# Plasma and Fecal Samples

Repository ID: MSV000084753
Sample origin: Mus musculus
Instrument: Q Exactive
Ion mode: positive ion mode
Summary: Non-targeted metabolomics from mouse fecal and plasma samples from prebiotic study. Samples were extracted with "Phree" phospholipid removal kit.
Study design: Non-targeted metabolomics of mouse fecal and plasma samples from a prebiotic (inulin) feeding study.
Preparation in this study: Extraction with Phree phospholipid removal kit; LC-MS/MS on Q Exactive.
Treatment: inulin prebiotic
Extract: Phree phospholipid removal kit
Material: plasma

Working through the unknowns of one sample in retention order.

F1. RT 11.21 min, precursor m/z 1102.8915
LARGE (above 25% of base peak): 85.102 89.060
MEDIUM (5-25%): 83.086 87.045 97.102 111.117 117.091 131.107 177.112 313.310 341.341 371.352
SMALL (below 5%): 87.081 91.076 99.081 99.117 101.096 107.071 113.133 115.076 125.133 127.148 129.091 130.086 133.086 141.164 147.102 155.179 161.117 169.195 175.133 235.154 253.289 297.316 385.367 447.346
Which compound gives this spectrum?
Small ions: 131.107 C7H15O2+, 117.091 C6H13O2+, 111.117 C8H15+, 97.102 C7H13+, 89.060 C4H9O2+, 87.045 C4H7O2+, 85.102 C6H13+, 83.086 C6H11+. No formula scored well. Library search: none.

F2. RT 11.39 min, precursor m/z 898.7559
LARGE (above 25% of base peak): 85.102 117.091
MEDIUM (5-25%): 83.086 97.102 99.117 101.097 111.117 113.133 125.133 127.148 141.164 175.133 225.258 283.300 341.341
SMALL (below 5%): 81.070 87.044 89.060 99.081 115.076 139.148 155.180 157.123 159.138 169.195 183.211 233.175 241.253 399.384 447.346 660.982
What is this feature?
Likely formula C49H100O12 ([M+NH4]+, ion C49H104NO12+).
Possible structures for C49H100O12 [M+NH4]+ (probability): CCCCCCCCCCCCCCCCOCC(C)OCC(C)OCC(C)OCC(C)OCC(C)OCC(C)OCC(C)OCC(C)OCC(C)OCC(C)OCC(C)O (in silico) 16%; something else 84%
Peak formulas, by exact mass: 83.086 C6H11+; 85.102 C6H13+; 97.102 C7H13+; 99.117 C7H15+; 101.097 C6H13O+; 111.117 C8H15+; 113.133 C8H17+; 115.076 C6H11O2+; 117.091 C6H13O2+; 125.133 C9H17+; 127.148 C9H19+; 141.164 C10H21+; 155.180 C11H23+; 169.195 C12H25+; 175.133 C9H19O3+; 225.258 C16H33+; 283.300 C19H39O+; 341.341 C22H45O2+

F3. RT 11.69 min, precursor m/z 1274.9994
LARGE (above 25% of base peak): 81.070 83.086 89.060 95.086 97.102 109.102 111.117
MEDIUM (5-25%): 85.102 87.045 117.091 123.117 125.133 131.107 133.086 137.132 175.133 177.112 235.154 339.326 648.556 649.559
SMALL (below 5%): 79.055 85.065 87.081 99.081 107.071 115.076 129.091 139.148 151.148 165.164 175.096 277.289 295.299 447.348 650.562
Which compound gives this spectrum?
Small ions: 137.132 C10H17+, 133.086 C6H13O3+, 131.107 C7H15O2+, 125.133 C9H17+, 123.117 C9H15+, 117.091 C6H13O2+, 111.117 C8H15+, 109.102 C8H13+, 97.102 C7H13+, 95.086 C7H11+, 89.060 C4H9O2+, 87.045 C4H7O2+, 85.102 C6H13+. No formula scored well. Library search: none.

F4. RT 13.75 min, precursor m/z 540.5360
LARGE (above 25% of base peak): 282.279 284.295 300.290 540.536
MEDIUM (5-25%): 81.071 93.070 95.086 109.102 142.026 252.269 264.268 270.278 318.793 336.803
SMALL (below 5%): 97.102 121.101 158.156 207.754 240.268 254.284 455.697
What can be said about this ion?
Candidate ion formulas, none certain: C34H70NO3+ (score 0.84, explains 70%). The first would be C34H69NO3 as [M+H]+. Under C34H70NO3+: assigned ions: 300.290 C18H38NO2+, 284.295 C18H38NO+, 282.279 C18H36NO+, 264.268 C18H34N+, 254.284 C17H36N+, 252.269 C17H34N+, 240.268 C16H34N+, 121.101 C9H13+, 109.102 C8H13+, 97.102 C7H13+, 95.086 C7H11+, 93.070 C7H9+, 81.071 C6H9+. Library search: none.
